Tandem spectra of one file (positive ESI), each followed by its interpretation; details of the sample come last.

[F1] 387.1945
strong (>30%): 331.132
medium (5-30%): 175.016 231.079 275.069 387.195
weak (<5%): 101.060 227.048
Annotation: Precursor loses C4H8 to 331.132. Tentative formulas, best first: C19H32O6P+ 0.55. The first would be C19H31O6P as [M+H]+. Under C19H32O6P+: main product ions: 331.132 C15H24O6P+, 275.069 C11H16O6P+, 231.079 C10H16O4P+, 175.016 C6H8O4P+. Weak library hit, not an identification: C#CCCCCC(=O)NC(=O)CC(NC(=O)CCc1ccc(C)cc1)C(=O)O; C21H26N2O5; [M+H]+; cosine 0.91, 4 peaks. RT = 256 s

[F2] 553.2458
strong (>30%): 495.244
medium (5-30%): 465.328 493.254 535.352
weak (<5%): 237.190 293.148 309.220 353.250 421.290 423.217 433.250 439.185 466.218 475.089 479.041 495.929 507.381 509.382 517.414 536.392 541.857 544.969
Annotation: Tentative composition C29H38NaO9+. This scan alone may not settle the call. Some main peaks are unassigned, so the spectrum may be mixed. RT = 244 s

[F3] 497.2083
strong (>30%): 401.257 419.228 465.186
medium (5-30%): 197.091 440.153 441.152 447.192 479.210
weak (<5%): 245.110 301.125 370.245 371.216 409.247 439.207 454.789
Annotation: Tentative composition C25H30ClN6O3+. This scan alone may not settle the call. RT = 253 s

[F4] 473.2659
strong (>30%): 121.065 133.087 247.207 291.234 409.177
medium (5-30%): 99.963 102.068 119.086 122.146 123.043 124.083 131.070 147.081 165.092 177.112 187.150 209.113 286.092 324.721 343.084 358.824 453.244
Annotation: Low-mass fragments fit 133.087 C6H13O3+, 121.065 C8H9O+, 119.086 C9H11+. Possible markers: 133.087 (polyethylene glycol unit). Formula: undetermined. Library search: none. RT = 244 s

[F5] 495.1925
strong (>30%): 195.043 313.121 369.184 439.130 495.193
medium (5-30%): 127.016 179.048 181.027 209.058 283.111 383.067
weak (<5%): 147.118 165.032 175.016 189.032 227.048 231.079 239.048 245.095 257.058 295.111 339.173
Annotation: Precursor loses C4H8 to 439.130. Tentative formulas, best first: C21H37O9P2+ 0.65. The first would be C21H36O9P2 as [M+H]+. Under C21H37O9P2+: peaks explained: 439.130 C17H29O9P2+, 383.067 C13H21O9P2+, 369.184 C19H30O5P+, 313.121 C15H22O5P+, 283.111 C14H20O4P+, 245.095 C11H18O4P+, 227.048 C10H12O4P+, 209.058 C7H14O5P+, 195.043 C6H12O5P+, 181.027 C5H10O5P+, 179.048 C6H12O4P+, 165.032 C5H10O4P+, 127.016 C2H8O4P+. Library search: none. RT = 256 s

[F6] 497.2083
strong (>30%): 197.058 [C6H14O5P+] 245.095 [C11H18O4P+] 301.158 [C15H26O4P+] 401.211 [C20H34O6P+]
medium (5-30%): 97.005 [CH6O3P+] 149.037 [C5H10O3P+] 167.048 [C5H12O4P+] 189.032 [C7H10O4P+] 195.043 [C6H12O5P+] 241.064 [C11H14O4P+] 314.125 370.188 371.190 [C19H33O3P2+] 391.109 419.221 440.134 441.136 447.172 [C20H33O7P2+]
weak (<5%): 181.027 [C5H10O5P+] 313.121 369.185 409.120
Annotation: Tentative composition C21H39O9P2+. RT = 253 s

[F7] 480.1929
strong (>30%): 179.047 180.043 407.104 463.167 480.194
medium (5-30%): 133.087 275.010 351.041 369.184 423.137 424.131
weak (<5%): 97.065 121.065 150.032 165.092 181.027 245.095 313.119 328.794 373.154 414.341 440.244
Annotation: Precursor loses NH3 to 463.167, C4H8 to 424.131. Low-mass fragments fit 133.087 C6H13O3+. Formula: undetermined. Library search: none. RT = 247 s

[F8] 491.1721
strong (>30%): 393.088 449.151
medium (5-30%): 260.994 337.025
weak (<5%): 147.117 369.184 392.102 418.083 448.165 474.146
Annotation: Formula: undetermined. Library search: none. RT = 240 s

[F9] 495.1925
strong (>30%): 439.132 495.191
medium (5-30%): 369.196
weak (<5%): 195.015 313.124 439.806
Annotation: Precursor loses C4H8 to 439.132. Tentative formulas, best first: C30H27N2O5+ 0.17. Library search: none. RT = 247 s

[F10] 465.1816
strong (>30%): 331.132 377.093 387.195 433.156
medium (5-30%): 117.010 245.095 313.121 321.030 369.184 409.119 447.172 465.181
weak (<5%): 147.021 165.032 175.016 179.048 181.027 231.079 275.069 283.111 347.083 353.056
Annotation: Precursor loses CH4O to 433.156, C4H8 to 409.119. Tentative formulas, best first: C20H35O8P2+ 0.63. The first would be C20H34O8P2 as [M+H]+. Under C20H35O8P2+: assigned ions: 447.172 C20H33O7P2+, 433.156 C19H31O7P2+, 409.119 C16H27O8P2+, 377.093 C15H23O7P2+, 369.184 C19H30O5P+, 321.030 C11H15O7P2+, 313.121 C15H22O5P+, 245.095 C11H18O4P+, 181.027 C5H10O5P+. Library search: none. RT = 252 s

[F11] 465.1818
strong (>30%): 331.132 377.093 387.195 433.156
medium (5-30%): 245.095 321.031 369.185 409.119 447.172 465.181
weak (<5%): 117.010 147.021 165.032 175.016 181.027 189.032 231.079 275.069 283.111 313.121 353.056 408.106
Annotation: Precursor loses CH4O to 433.156, C4H8 to 409.119. Tentative formulas, best first: C20H35O8P2+ 0.60. The first would be C20H34O8P2 as [M+H]+. Under C20H35O8P2+: peaks explained: 447.172 C20H33O7P2+, 433.156 C19H31O7P2+, 409.119 C16H27O8P2+, 377.093 C15H23O7P2+, 369.185 C19H30O5P+, 321.031 C11H15O7P2+, 313.121 C15H22O5P+, 245.095 C11H18O4P+, 181.027 C5H10O5P+, 165.032 C5H10O4P+. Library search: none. RT = 242 s

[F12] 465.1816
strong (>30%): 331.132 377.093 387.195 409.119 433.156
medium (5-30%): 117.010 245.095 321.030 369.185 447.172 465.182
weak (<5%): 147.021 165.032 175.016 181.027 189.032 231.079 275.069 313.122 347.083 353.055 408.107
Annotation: Precursor loses CH4O to 433.156, C4H8 to 409.119. Tentative formulas, best first: C20H35O8P2+ 0.58. The first would be C20H34O8P2 as [M+H]+. Under C20H35O8P2+: main product ions: 447.172 C20H33O7P2+, 433.156 C19H31O7P2+, 409.119 C16H27O8P2+, 377.093 C15H23O7P2+, 369.185 C19H30O5P+, 321.030 C11H15O7P2+, 313.122 C15H22O5P+, 245.095 C11H18O4P+, 181.027 C5H10O5P+, 165.032 C5H10O4P+. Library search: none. RT = 260 s

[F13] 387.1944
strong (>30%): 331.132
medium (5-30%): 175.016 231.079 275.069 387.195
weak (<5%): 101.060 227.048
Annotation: Precursor loses C4H8 to 331.132. Tentative formulas, best first: C19H32O6P+ 0.55; C24H28NaO3+ 0.08. The first would be C19H31O6P as [M+H]+. Under C19H32O6P+: peaks explained: 331.132 C15H24O6P+, 275.069 C11H16O6P+, 231.079 C10H16O4P+, 175.016 C6H8O4P+. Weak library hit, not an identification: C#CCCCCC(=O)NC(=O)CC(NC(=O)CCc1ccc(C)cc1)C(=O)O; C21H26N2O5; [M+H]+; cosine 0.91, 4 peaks. RT = 245 s

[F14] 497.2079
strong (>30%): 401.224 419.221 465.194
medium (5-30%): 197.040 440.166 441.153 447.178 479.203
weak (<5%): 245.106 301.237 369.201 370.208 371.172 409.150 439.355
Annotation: Tentative composition C25H30ClN6O3+. This scan alone may not settle the call. RT = 261 s

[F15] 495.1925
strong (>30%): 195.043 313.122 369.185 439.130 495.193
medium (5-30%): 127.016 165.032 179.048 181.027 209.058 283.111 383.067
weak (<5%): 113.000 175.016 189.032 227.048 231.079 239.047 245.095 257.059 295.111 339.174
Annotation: Precursor loses C4H8 to 439.130. Tentative formulas, best first: C21H37O9P2+ 0.66. The first would be C21H36O9P2 as [M+H]+. Under C21H37O9P2+: fragment formulas: 439.130 C17H29O9P2+, 383.067 C13H21O9P2+, 369.185 C19H30O5P+, 313.122 C15H22O5P+, 283.111 C14H20O4P+, 245.095 C11H18O4P+, 227.048 C10H12O4P+, 209.058 C7H14O5P+, 195.043 C6H12O5P+, 181.027 C5H10O5P+, 179.048 C6H12O4P+, 165.032 C5H10O4P+, 127.016 C2H8O4P+. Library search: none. RT = 247 s

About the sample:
Organism: Homo sapiens
MS platform: LTQ Velos ETD
Preparation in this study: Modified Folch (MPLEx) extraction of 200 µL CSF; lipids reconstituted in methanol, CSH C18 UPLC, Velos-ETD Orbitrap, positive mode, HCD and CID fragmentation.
Material: cerebrospinal fluid
Method: lipidomics LC-MS/MS positive mode
Clinical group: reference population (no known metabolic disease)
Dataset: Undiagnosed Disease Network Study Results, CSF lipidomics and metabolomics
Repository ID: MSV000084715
